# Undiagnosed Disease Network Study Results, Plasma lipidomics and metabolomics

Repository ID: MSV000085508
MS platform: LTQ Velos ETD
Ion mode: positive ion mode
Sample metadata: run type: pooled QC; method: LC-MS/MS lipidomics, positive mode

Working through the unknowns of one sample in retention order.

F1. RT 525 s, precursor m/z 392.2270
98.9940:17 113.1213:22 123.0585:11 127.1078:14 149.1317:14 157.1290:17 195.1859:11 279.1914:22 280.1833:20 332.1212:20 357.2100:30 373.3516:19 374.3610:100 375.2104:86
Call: By mass alone: 149.1317 C11H17+. Formula: undetermined. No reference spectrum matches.

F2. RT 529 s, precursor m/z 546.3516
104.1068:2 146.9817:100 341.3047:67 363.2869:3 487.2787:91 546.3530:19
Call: Likely the lipid LPC 18:0 (C26H54NO7P, [M+Na]+). Estimated probability 0.74.
Fragment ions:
  m/z 546.3530 C26H54NNaO7P+ (precursor)
  m/z 487.2787 C23H45NaO7P+ (C3H9N lost)
  m/z 341.3047 C21H41O3+
  m/z 146.9817 C2H5NaO4P+

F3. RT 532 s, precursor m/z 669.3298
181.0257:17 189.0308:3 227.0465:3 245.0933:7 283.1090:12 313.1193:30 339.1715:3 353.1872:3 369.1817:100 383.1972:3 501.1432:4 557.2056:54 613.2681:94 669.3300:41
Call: Mass differences fit C4H8 to 613.2681. Candidate ion formulas, none certain: C34H55O9P2+ 0.20. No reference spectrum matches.

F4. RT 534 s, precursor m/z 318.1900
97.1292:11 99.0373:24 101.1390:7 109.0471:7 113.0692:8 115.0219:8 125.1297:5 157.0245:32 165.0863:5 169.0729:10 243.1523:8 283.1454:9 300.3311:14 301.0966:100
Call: Composition C15H28NO6+; not identified further. A better scan would help confirm this. Some main peaks are unassigned, so the spectrum may be mixed.

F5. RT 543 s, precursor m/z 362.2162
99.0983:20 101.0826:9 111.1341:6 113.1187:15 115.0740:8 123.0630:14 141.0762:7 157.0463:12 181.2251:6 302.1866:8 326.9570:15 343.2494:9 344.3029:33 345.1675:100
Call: Composition C17H32NO7+; not identified further. A better scan would help confirm this.

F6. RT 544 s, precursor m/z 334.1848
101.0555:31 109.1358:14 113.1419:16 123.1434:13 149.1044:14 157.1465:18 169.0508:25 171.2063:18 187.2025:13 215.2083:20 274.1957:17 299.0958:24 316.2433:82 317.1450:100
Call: Formula: undetermined. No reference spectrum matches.

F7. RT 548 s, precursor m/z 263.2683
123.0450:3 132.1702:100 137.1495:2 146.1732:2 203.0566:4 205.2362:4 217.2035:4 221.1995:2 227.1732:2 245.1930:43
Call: Tentative composition C14H35N2O2+. A better scan would help confirm this. Some main peaks are unassigned, so the spectrum may be mixed.

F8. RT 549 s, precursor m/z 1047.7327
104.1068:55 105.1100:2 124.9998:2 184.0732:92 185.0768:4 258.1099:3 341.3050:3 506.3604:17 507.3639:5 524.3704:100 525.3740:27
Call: Composition C52H109N2O14P2+; not identified further. Estimated probability 0.99.
Fragment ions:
  m/z 184.0732 C5H15NO4P+
  m/z 104.1068 C5H14NO+

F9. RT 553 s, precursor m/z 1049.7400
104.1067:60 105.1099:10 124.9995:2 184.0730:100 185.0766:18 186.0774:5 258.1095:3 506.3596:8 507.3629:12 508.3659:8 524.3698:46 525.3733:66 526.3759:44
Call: Tentative composition C52H109N2O14P2+. The selected precursor is its M+2 isotope peak.

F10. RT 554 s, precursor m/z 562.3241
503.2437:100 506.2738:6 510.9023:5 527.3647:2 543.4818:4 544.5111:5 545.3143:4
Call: Composition C26H54KNO7P+; not identified further. A better scan would help confirm this.

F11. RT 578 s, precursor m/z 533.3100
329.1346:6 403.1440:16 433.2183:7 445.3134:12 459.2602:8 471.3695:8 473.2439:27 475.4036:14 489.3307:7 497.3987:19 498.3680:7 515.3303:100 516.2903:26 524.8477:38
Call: Tentative composition C30H45O8+. A better scan would help confirm this.

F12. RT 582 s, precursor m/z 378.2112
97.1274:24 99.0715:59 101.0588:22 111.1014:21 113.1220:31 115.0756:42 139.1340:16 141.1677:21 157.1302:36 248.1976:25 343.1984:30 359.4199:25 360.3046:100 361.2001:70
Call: Tentative composition C17H32NO8+. A better scan would help confirm this.

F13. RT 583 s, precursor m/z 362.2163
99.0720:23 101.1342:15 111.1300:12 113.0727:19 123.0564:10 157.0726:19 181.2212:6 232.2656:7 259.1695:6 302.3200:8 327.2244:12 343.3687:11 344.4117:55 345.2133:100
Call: Composition C17H32NO7+; not identified further. A better scan would help confirm this.

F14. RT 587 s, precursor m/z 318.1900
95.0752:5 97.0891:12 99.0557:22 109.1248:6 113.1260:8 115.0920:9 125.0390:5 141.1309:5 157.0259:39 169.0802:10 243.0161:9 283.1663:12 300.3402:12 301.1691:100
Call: Composition C15H28NO6+; not identified further. A better scan would help confirm this. Some main peaks are unassigned, so the spectrum may be mixed.

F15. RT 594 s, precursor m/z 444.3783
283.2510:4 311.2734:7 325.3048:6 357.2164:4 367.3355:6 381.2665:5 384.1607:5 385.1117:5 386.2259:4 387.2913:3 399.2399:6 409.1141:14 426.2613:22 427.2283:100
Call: Reads as siloxane background ion. A better scan would help confirm this. Estimated probability 0.93.

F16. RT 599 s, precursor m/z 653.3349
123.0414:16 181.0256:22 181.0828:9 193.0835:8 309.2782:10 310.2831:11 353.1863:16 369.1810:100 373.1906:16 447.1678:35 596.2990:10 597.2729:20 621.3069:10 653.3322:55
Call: Mass differences fit C4H8 to 597.2729. Formula: undetermined. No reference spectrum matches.

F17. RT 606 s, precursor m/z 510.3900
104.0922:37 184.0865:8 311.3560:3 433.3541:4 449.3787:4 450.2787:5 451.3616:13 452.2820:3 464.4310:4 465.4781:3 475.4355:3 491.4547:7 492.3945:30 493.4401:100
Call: Tentative composition C26H57NO6P+. A better scan would help confirm this.

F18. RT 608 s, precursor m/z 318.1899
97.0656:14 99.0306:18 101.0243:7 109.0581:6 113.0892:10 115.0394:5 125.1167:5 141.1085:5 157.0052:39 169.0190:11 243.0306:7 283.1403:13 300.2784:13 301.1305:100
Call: Composition C15H28NO6+; not identified further. A better scan would help confirm this. Some main peaks are unassigned, so the spectrum may be mixed.

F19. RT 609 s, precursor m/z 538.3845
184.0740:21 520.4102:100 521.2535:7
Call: Tentative composition C27H57NO7P+. Some main peaks are unassigned, so the spectrum may be mixed.

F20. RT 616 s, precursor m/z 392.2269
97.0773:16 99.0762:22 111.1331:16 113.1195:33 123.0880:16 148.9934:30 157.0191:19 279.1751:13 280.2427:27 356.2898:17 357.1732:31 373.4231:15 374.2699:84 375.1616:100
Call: Tentative composition C18H34NO8+. A better scan would help confirm this.

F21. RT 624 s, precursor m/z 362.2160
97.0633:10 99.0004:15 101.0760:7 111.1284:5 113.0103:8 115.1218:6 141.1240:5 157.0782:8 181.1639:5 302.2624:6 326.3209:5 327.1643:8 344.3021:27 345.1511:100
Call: Composition C17H32NO7+; not identified further. A better scan would help confirm this.

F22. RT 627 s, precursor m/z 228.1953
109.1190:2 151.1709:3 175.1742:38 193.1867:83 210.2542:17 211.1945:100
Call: Tentative composition C13H26NO2+. A better scan would help confirm this. Some main peaks are unassigned, so the spectrum may be mixed.

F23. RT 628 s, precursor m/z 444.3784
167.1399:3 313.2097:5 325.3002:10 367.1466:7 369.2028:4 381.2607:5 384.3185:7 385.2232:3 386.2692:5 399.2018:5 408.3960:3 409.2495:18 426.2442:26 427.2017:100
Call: Reads as siloxane background ion. A better scan would help confirm this. Estimated probability 0.93.

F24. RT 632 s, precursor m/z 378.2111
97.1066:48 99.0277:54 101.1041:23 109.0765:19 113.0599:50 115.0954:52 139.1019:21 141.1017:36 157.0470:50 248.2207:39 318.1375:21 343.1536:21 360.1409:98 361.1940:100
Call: By mass alone: 141.1017 C7H13N2O+, 113.0599 C6H9O2+. Formula: undetermined. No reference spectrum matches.

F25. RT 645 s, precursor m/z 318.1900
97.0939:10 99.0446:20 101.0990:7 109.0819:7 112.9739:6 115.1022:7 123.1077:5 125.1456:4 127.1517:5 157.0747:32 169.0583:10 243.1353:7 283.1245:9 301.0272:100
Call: Composition C15H28NO6+; not identified further. A better scan would help confirm this. Some main peaks are unassigned, so the spectrum may be mixed.

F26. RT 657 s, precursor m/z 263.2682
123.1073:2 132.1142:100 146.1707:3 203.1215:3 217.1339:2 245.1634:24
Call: Tentative composition C14H35N2O2+. A better scan would help confirm this. Estimated probability 0.73.

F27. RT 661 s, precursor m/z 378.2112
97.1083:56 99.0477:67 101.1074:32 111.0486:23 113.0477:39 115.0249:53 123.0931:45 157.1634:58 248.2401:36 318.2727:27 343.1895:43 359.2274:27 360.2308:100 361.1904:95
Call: By mass alone: 101.1074 C5H13N2+. Formula: undetermined. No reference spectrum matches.

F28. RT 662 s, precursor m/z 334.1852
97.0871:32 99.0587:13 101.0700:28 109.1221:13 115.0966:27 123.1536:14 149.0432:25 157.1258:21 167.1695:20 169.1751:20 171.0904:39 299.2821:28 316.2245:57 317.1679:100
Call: Formula: undetermined. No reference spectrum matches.

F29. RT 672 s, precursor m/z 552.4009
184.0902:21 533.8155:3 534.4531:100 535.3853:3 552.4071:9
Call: Tentative composition C28H59NO7P+. Some main peaks are unassigned, so the spectrum may be mixed.
